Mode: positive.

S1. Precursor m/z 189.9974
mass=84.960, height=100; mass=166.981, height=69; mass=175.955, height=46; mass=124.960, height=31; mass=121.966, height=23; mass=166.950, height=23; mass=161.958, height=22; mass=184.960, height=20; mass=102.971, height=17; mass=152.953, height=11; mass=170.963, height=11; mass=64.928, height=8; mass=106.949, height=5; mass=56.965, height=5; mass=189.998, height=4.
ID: Reads as inorganic or metal-containing ion. (p = 0.80). Eluted at 0.3 min.

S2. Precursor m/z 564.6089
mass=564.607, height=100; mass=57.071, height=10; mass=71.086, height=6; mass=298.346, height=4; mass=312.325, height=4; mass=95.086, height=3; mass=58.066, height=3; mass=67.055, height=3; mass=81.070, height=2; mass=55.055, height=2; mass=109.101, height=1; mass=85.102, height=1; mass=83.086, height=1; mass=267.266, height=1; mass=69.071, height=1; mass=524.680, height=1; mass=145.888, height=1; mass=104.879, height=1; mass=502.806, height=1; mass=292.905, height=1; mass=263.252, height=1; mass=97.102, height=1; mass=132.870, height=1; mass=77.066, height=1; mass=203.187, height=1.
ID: Small ions: 109.101 C8H13+, 97.102 C7H13+, 95.086 C7H11+, 85.102 C6H13+, 83.086 C6H11+, 81.070 C6H9+, 71.086 C5H11+, 67.055 C5H7+, 58.066 C3H8N+, 57.071 C4H9+. Eluted at 11.4 min.

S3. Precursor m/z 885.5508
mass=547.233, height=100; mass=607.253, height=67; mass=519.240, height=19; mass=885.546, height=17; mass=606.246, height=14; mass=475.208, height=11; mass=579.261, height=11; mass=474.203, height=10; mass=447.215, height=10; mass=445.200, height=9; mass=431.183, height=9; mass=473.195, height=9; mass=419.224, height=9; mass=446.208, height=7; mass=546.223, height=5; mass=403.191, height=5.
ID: [M+H]+ of C55H72N4O6; a weak lead is Pheophytin-b, C=Cc1c(C)c2cc3nc(c4c5[nH]c(cc6nc(cc1[nH]2)C(C=O)=C6CC)c(C)c5C(=O)C4C(=O)OC)C(CCC(=O)OCC=C(C)CCCC(C)CCCC(C)CCCC(C)C)C3C or something close to it. Likely class: Tetrapyrroles and derivatives. (p = 0.63). Eluted at 10.0 min.
Possible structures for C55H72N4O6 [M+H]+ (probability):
- Pheophytin-b, C=Cc1c(C)c2cc3nc(c4c5[nH]c(cc6nc(cc1[nH]2)C(C=O)=C6CC)c(C)c5C(=O)C4C(=O)OC)C(CCC(=O)OCC=C(C)CCCC(C)CCCC(C)CCCC(C)C)C3C: 0.63
- something else: 0.37
Annotated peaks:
- 885.546 precursor
- 606.246 C35H34N4O6+•
- 579.261 C34H35N4O5+
- 547.233 C33H31N4O4+
- 519.240 C32H31N4O3+
- 474.203 C27H28N3O5+
- 447.215 C26H29N3O4+•
- 446.208 C26H28N3O4+

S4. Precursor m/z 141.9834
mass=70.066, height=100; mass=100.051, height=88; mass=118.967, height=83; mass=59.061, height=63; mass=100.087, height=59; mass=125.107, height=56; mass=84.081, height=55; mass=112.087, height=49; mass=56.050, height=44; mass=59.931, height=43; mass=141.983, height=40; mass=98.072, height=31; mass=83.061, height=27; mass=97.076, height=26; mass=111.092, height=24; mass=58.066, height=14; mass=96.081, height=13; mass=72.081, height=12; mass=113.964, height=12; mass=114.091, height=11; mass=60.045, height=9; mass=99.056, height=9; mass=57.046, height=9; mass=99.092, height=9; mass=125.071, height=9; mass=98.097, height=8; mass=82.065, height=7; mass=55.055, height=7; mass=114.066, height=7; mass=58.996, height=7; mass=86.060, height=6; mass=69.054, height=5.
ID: No confident match or formula. Eluted at 11.4 min.

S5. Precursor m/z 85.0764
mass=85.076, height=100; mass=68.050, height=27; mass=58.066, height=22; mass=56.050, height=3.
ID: C4H9N2+; most likely C4H8N2 as [M+H]+. No structure assigned. (p = 0.71). Eluted at 11.8 min.
Possible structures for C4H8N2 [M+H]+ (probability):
- 4-aminobutanenitrile, N#CCCCN: 0.06
- 2-methylpropane-1,3-diimine, CC(C=N)C=N: 0.04
- something else: 0.90
Annotated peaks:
- 85.076 precursor
- 68.050 C4H6N+ loss of NH3
- 58.066 C3H8N+ loss of HCN
- 56.050 C3H6N+ loss of CH3N

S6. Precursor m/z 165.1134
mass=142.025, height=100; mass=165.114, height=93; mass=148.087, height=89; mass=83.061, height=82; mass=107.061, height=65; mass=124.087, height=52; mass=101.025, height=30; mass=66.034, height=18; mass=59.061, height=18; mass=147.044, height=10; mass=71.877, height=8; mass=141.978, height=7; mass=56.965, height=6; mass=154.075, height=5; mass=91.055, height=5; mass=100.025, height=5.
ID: The ion is C8H13N4+. (p = 1.00). Eluted at 6.2 min.
Annotated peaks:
- 165.114 precursor
- 148.087 C8H10N3+ loss of NH3
- 124.087 C6H10N3+ loss of C2H3N
- 107.061 C6H7N2+ loss of C2H6N2
- 83.061 C4H7N2+ loss of C4H6N2
- 66.034 C4H4N+ loss of C4H9N3
- 59.061 C2H7N2+

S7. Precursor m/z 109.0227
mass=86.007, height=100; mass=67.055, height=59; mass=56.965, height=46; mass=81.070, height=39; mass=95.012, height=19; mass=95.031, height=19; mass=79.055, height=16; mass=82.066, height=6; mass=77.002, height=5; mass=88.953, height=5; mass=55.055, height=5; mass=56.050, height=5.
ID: Not annotated. Eluted at 1.1 min.

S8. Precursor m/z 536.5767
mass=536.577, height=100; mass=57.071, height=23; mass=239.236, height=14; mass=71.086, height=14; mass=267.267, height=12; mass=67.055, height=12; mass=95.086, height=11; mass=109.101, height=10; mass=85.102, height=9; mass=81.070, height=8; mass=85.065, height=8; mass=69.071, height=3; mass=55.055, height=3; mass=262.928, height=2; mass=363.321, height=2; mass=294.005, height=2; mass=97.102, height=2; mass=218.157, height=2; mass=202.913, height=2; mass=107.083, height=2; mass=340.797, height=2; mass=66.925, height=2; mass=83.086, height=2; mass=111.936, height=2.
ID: Best ion formula, uncertain: C36H74NO+. (p = 0.84). Eluted at 8.6 min.
Annotated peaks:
- 536.577 precursor
- 109.101 C8H13+
- 97.102 C7H13+
- 95.086 C7H11+
- 85.102 C6H13+
- 85.065 C5H9O+
- 83.086 C6H11+
- 81.070 C6H9+
- 71.086 C5H11+
- 69.071 C5H9+
- 67.055 C5H7+
- 57.071 C4H9+
- 55.055 C4H7+

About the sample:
Mass spectrometer: Q Exactive Plus
Preparation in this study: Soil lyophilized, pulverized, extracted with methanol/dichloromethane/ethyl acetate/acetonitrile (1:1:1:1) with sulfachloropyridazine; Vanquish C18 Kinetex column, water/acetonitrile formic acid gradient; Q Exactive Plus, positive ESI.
Run details: state: OK; setting: city: McLoud; extract: methanol/dichloromethane/ethyl acetate/acetonitrile 1:1:1:1; material: backyard soil; method: C18 reverse phase, positive mode, Q Exactive Plus
Study: Universtiy of Oklahoma USA soils 2019
Accession: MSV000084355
